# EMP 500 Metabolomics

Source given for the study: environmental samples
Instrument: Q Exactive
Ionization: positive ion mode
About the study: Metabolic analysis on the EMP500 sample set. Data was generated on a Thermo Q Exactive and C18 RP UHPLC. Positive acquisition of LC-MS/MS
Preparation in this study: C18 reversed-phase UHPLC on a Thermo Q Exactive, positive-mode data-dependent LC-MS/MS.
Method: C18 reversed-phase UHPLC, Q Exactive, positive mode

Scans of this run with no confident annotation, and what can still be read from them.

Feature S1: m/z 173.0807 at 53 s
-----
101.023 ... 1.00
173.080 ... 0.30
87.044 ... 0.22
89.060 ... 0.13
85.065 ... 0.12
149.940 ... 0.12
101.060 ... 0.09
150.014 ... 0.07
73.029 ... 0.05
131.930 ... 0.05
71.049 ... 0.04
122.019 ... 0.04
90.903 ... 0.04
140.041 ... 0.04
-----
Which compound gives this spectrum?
Best ion formula, uncertain: C8H13O4+.
Assigned peaks: 173.080 = precursor; 101.060 = C5H9O2+ (loss of C3H4O2); 101.023 = C4H5O3+ (loss of C4H8O); 89.060 = C4H9O2+ (loss of C4H4O2); 87.044 = C4H7O2+ (loss of C4H6O2); 85.065 = C5H9O+ (loss of C3H4O3); 73.029 = C3H5O2+; 71.049 = C4H7O+

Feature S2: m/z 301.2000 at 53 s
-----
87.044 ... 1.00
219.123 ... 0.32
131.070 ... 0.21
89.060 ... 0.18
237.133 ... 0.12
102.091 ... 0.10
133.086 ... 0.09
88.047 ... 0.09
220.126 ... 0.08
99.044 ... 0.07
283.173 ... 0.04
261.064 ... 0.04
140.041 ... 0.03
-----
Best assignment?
Formula candidates: C16H29O5+ (58% of fragment height). Fragments with one fitting formula: 131.070 C6H11O3+, 102.091 C5H12NO+, 89.060 C4H9O2+, 87.044 C4H7O2+. Commonly read as 89.060 (polyethylene glycol unit), though other structures fit.

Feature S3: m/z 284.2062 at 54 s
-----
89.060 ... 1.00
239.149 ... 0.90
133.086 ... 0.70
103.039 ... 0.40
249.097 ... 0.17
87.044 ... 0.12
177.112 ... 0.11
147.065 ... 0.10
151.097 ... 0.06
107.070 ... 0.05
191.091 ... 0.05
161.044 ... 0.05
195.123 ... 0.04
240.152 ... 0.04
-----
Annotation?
Likely formula C12H26O6 ([M+NH4]+, ion C12H30NO6+). Class: Organooxygen compounds.
Assigned peaks: 239.149 = C10H23O6+ (loss of C2H7N); 195.123 = C8H19O5+ (loss of C4H11NO); 151.097 = C6H15O4+; 147.065 = C6H11O4+; 107.070 = C4H11O3+; 103.039 = C4H7O3+; 89.060 = C4H9O2+; 87.044 = C4H7O2+
Structure candidates for C12H26O6 [M+NH4]+, most likely first: 3,6,9,12,15-Pentaoxaheptadecan-1-ol, CCOCCOCCOCCOCCOCCO, p=54%; other, p=46%

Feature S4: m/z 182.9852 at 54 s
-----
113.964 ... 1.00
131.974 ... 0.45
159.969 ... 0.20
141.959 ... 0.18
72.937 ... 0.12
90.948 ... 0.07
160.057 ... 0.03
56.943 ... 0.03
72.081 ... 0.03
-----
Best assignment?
Likely inorganic or metal-containing ion.

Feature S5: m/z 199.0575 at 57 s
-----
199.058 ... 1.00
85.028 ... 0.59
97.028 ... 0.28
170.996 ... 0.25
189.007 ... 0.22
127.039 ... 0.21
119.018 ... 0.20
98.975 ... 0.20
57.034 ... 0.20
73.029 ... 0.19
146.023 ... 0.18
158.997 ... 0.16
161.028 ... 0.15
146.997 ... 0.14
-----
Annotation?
Best ion formula, uncertain: C7H12NaO5+. This ion alone may not settle the call.

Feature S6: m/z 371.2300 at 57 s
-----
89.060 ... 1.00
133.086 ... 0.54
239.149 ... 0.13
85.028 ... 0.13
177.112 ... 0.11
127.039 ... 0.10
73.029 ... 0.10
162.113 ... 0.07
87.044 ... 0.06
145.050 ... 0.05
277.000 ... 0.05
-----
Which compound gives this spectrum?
[M+H]+ of C16H34O9; best candidate, uncertain: Octaethylene glycol, OCCOCCOCCOCCOCCOCCOCCOCCO. Class: Organooxygen compounds.
Assigned peaks: 239.149 = C10H23O6+; 177.112 = C8H17O4+; 145.050 = C6H9O4+; 127.039 = C6H7O3+; 89.060 = C4H9O2+; 87.044 = C4H7O2+; 85.028 = C4H5O2+; 73.029 = C3H5O2+
Structure candidates for C16H34O9 [M+H]+, most likely first: Octaethylene glycol, OCCOCCOCCOCCOCCOCCOCCOCCO, p=70%; other, p=30%

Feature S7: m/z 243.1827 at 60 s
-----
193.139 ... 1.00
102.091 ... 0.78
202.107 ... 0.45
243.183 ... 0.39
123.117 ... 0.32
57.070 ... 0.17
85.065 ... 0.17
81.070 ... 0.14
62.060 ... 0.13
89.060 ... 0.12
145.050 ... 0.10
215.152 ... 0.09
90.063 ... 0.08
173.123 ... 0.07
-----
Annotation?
Fragments with one fitting formula: 123.117 C9H15+, 102.091 C5H12NO+, 81.070 C6H9+, 62.060 C2H8NO+, 57.070 C4H9+.

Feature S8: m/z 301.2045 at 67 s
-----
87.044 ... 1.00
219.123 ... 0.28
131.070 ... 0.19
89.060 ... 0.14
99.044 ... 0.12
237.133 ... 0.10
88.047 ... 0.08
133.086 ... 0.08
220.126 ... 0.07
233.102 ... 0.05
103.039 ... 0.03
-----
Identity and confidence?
[M+NH4]+ of C12H26O7; best candidate, uncertain: Hexaethylene glycol, OCCOCCOCCOCCOCCOCCO. What was isolated is the M+1 isotope of that ion.

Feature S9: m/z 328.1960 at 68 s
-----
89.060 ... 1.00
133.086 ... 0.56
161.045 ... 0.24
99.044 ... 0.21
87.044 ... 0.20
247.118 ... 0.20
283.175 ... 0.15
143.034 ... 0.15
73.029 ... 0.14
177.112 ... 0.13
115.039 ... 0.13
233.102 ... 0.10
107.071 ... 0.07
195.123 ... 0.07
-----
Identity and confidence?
Best ion formula, uncertain: C13H30NO8+.
Assigned peaks: 283.175 = C12H27O7+ (loss of CH3NO); 247.118 = C11H19O6+ (loss of C2H11NO2); 233.102 = C10H17O6+ (loss of C3H13NO2); 195.123 = C8H19O5+; 177.112 = C8H17O4+; 161.045 = C6H9O5+; 143.034 = C6H7O4+; 115.039 = C5H7O3+; 107.071 = C4H11O3+; 99.044 = C5H7O2+; 89.060 = C4H9O2+; 87.044 = C4H7O2+; 73.029 = C3H5O2+
Structure candidates for C13H26O8 [M+NH4]+, most likely first: O=COCCOCCOCCOCCOCCOCCO, p=34%; O=C(O)CCOCCOCCOCCOCCOCCO, p=3%; other, p=63%

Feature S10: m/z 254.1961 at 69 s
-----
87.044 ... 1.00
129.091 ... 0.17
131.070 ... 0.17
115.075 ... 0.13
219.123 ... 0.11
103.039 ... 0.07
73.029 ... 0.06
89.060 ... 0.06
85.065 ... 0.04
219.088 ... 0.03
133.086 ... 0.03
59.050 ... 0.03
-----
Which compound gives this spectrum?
Likely formula C11H24O5 ([M+NH4]+, ion C11H28NO5+).
Assigned peaks: 131.070 = C6H11O3+; 129.091 = C7H13O2+; 115.075 = C6H11O2+; 103.039 = C4H7O3+; 89.060 = C4H9O2+; 87.044 = C4H7O2+; 85.065 = C5H9O+; 73.029 = C3H5O2+

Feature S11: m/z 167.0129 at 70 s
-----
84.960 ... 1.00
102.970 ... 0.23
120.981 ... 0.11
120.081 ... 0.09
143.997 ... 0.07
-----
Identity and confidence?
Likely calcium adduct ion: CaC5H7N2O2+.

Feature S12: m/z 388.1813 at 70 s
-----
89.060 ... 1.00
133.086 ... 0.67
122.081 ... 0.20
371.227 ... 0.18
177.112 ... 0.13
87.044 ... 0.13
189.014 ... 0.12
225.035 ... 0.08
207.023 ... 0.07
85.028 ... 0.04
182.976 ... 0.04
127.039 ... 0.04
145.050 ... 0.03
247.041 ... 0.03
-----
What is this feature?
Fragments with one fitting formula: 122.081 C4H12NO3+, 89.060 C4H9O2+, 87.044 C4H7O2+. Commonly read as 89.060 (polyethylene glycol unit), though other structures fit.

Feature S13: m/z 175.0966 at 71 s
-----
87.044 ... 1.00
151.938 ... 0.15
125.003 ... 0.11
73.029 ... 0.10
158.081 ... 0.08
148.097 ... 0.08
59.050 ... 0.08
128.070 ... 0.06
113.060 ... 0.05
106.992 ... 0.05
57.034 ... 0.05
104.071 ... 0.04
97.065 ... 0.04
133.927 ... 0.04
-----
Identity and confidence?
Likely formula C8H14O4 ([M+H]+, ion C8H15O4+).
Assigned peaks: 113.060 = C6H9O2+ (loss of C2H6O2); 97.065 = C6H9O+ (loss of C2H6O3); 87.044 = C4H7O2+ (loss of C4H8O2); 73.029 = C3H5O2+; 59.050 = C3H7O+; 57.034 = C3H5O+
Structure candidates for C8H14O4 [M+H]+, most likely first: Fructone, CCOC(=O)CC1(C)OCCO1, p=35%; propyl 1,4-dioxane-2-carboxylate, CCCOC(=O)C1COCCO1, p=13%; propan-2-yl 1,4-dioxane-2-carboxylate, CC(C)OC(=O)C1COCCO1, p=4%; other, p=48%

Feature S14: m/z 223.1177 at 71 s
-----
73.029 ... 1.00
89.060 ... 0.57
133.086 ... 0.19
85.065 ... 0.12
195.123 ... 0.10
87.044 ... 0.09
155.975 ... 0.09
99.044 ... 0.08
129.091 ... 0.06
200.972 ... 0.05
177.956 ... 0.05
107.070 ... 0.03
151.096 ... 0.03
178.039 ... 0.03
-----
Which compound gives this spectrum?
[M+H]+ of C9H18O6; a weak lead is 2-[2-[2-(2-hydroxyethoxy)ethoxy]ethoxy]ethyl formate, O=COCCOCCOCCOCCO or something close to it. Class: Carboxylic acids and derivatives.
Assigned peaks: 195.123 = C8H19O5+ (loss of CO); 129.091 = C7H13O2+ (loss of C2H6O4); 99.044 = C5H7O2+; 89.060 = C4H9O2+; 87.044 = C4H7O2+; 85.065 = C5H9O+; 73.029 = C3H5O2+
Structure candidates for C9H18O6 [M+H]+, most likely first: 2-[2-[2-(2-hydroxyethoxy)ethoxy]ethoxy]ethyl formate, O=COCCOCCOCCOCCO, p=44%; other, p=56%

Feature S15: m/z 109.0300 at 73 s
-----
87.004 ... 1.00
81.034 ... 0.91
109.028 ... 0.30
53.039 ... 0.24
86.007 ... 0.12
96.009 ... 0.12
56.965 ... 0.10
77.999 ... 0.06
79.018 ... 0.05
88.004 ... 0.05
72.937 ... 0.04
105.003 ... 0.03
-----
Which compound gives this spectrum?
Likely formula C6H4O2 ([M+H]+, ion C6H5O2+).

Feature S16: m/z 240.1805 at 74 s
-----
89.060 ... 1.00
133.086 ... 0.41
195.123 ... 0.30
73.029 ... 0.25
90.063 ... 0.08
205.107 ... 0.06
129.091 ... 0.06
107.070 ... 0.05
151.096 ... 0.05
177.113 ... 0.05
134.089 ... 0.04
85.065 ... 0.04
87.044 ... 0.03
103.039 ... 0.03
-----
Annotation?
[M+NH4]+ of C10H22O5; best candidate, uncertain: 3,6,9,12-Tetraoxatetradecan-1-ol, CCOCCOCCOCCOCCO. Class: Organooxygen compounds.
Assigned peaks: 195.123 = C8H19O5+ (loss of C2H7N); 177.113 = C8H17O4+ (loss of C2H9NO); 151.096 = C6H15O4+ (loss of C4H11NO); 129.091 = C7H13O2+; 107.070 = C4H11O3+; 89.060 = C4H9O2+; 85.065 = C5H9O+; 73.029 = C3H5O2+
Structure candidates for C10H22O5 [M+NH4]+, most likely first: 3,6,9,12-Tetraoxatetradecan-1-ol, CCOCCOCCOCCOCCO, p=54%; other, p=46%

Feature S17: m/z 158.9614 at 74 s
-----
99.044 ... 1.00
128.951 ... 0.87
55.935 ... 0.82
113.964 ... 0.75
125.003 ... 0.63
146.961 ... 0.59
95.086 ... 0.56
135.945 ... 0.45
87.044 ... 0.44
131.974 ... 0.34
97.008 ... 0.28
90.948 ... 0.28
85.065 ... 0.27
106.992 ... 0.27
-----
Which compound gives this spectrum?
Likely iron adduct ion: FeC3H5NO3+.

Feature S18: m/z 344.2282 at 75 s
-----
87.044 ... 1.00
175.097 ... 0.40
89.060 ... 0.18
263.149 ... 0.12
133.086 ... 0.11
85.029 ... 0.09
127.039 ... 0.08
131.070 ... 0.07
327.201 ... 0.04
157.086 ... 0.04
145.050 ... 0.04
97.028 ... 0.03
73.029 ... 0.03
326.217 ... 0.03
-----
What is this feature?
Likely heptaethylene glycol, OCCOCCOCCOCCOCCOCCOCCO (C14H30O8, [M+NH4]+). Class: Organooxygen compounds.
Assigned peaks: 263.149 = C12H23O6+ (loss of C2H11NO2); 175.097 = C8H15O4+; 131.070 = C6H11O3+; 127.039 = C6H7O3+; 89.060 = C4H9O2+; 87.044 = C4H7O2+; 85.029 = C4H5O2+
Structure candidates for C14H30O8 [M+NH4]+, most likely first: heptaethylene glycol, OCCOCCOCCOCCOCCOCCOCCO, p=83%; other, p=17%

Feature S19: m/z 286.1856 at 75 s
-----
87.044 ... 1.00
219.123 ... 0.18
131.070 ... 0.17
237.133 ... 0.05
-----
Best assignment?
Likely formula C11H24O7 ([M+NH4]+, ion C11H28NO7+).
Assigned peaks: 237.133 = C10H21O6+ (loss of CH7NO); 219.123 = C10H19O5+ (loss of CH9NO2); 131.070 = C6H11O3+; 87.044 = C4H7O2+
Structure candidates for C11H24O7 [M+NH4]+, most likely first: COC(O)COCCOCCOCCOCCO, p=15%; other, p=85%

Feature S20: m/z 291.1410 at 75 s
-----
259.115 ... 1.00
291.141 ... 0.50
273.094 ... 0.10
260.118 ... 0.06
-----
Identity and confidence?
Best ion formula, uncertain: C11H24NaO7+.
Assigned peaks: 291.141 = precursor; 259.115 = C10H20NaO6+ (loss of CH4O)

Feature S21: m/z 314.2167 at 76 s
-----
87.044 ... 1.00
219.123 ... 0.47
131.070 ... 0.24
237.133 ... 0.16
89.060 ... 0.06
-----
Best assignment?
Best ion formula, uncertain: C13H32NO7+. This spectrum alone may not be enough to confirm it.
Assigned peaks: 237.133 = C10H21O6+ (loss of C3H11NO); 219.123 = C10H19O5+ (loss of C3H13NO2); 131.070 = C6H11O3+; 89.060 = C4H9O2+; 87.044 = C4H7O2+
Structure candidates for C13H28O7 [M+NH4]+, most likely first: hexaethylene glycol monomethyl ether, COCCOCCOCCOCCOCCOCCO, p=21%; OCCCOCCOCCOCCOCCOCCO, p=4%; other, p=75%

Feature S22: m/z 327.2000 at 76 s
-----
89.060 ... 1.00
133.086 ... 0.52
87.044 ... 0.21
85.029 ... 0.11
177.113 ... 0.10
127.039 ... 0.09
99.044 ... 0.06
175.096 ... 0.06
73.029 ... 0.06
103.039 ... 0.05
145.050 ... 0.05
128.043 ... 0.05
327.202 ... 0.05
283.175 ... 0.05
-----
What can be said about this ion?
Likely heptaethylene glycol, OCCOCCOCCOCCOCCOCCOCCO (C14H30O8, [M+H]+). Class: Organooxygen compounds.
Assigned peaks: 327.202 = precursor; 283.175 = C12H27O7+ (loss of C2H4O); 177.113 = C8H17O4+; 175.096 = C8H15O4+; 145.050 = C6H9O4+; 127.039 = C6H7O3+; 103.039 = C4H7O3+; 99.044 = C5H7O2+; 89.060 = C4H9O2+; 87.044 = C4H7O2+; 85.029 = C4H5O2+; 73.029 = C3H5O2+
Structure candidates for C14H30O8 [M+H]+, most likely first: heptaethylene glycol, OCCOCCOCCOCCOCCOCCOCCO, p=71%; other, p=29%

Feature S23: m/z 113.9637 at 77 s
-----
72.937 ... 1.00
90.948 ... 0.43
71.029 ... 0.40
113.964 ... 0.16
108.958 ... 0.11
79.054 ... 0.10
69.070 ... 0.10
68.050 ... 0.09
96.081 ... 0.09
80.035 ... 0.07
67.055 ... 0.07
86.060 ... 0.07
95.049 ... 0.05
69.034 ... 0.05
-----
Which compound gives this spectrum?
Likely iron adduct ion: FeC2H4NO+.

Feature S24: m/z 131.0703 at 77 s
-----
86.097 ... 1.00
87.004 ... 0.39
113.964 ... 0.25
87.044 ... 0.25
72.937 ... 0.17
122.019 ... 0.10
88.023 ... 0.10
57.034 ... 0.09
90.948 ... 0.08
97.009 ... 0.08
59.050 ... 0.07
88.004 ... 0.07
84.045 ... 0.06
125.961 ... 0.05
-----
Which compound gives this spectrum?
Fragments with one fitting formula: 87.044 C4H7O2+, 84.045 C4H6NO+, 59.050 C3H7O+, 57.034 C3H5O+.

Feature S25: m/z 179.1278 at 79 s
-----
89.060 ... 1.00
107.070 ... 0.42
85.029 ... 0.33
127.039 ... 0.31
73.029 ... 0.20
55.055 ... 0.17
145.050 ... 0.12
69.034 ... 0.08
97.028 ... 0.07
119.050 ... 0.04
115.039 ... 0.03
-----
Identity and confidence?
Formula candidates: C8H19O4+ (72% of fragment height). Top candidate: [M+H]+ of C8H18O4. Under C8H19O4+: fragment formulas: 107.070 C4H11O3+, 89.060 C4H9O2+, 85.029 C4H5O2+, 73.029 C3H5O2+, 69.034 C4H5O+, 55.055 C4H7+.

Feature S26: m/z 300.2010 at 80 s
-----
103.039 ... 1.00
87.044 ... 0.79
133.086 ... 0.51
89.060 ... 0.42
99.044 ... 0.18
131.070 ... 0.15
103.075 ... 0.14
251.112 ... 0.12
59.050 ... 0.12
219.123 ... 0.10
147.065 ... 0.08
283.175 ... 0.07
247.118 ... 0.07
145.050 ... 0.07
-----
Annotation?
Best ion formula, uncertain: C12H30NO7+. This ion alone may not settle the call.
Assigned peaks: 283.175 = C12H27O7+ (loss of NH3); 219.123 = C10H19O5+ (loss of C2H11NO2); 147.065 = C6H11O4+; 145.050 = C6H9O4+; 131.070 = C6H11O3+; 103.075 = C5H11O2+; 103.039 = C4H7O3+; 99.044 = C5H7O2+; 89.060 = C4H9O2+; 87.044 = C4H7O2+; 59.050 = C3H7O+

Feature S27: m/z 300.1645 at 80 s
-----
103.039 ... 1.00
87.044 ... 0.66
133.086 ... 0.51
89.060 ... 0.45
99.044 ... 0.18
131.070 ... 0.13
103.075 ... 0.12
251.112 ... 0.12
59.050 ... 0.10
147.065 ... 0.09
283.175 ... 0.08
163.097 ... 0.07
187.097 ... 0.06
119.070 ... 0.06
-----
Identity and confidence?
Likely formula C11H22O8 ([M+NH4]+, ion C11H26NO8+).
Assigned peaks: 251.112 = C10H19O7+ (loss of CH7NO); 187.097 = C9H15O4+; 163.097 = C7H15O4+; 147.065 = C6H11O4+; 131.070 = C6H11O3+; 119.070 = C5H11O3+; 103.075 = C5H11O2+; 103.039 = C4H7O3+; 99.044 = C5H7O2+; 89.060 = C4H9O2+; 87.044 = C4H7O2+; 59.050 = C3H7O+

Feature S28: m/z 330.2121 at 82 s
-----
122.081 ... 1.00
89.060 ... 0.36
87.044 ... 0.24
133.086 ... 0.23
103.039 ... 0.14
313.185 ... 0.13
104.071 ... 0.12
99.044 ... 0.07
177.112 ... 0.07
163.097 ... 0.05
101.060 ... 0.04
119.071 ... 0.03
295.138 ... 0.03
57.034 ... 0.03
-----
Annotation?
Best ion formula, uncertain: C13H32NO8+. This scan alone may not settle the call.
Assigned peaks: 313.185 = C13H29O8+ (loss of NH3); 177.112 = C8H17O4+; 163.097 = C7H15O4+; 103.039 = C4H7O3+; 99.044 = C5H7O2+; 89.060 = C4H9O2+; 87.044 = C4H7O2+

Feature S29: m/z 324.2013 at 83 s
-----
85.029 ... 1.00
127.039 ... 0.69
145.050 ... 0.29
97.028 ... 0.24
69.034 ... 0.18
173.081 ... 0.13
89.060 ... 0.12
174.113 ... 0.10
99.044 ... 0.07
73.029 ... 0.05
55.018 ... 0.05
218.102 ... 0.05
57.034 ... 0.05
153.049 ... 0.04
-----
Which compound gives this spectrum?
Likely formula C14H26O7 ([M+NH4]+, ion C14H30NO7+).
Assigned peaks: 174.113 = C8H16NO3+; 173.081 = C8H13O4+; 145.050 = C6H9O4+; 127.039 = C6H7O3+; 99.044 = C5H7O2+; 97.028 = C5H5O2+; 89.060 = C4H9O2+; 85.029 = C4H5O2+; 73.029 = C3H5O2+; 69.034 = C4H5O+; 57.034 = C3H5O+; 55.018 = C3H3O+
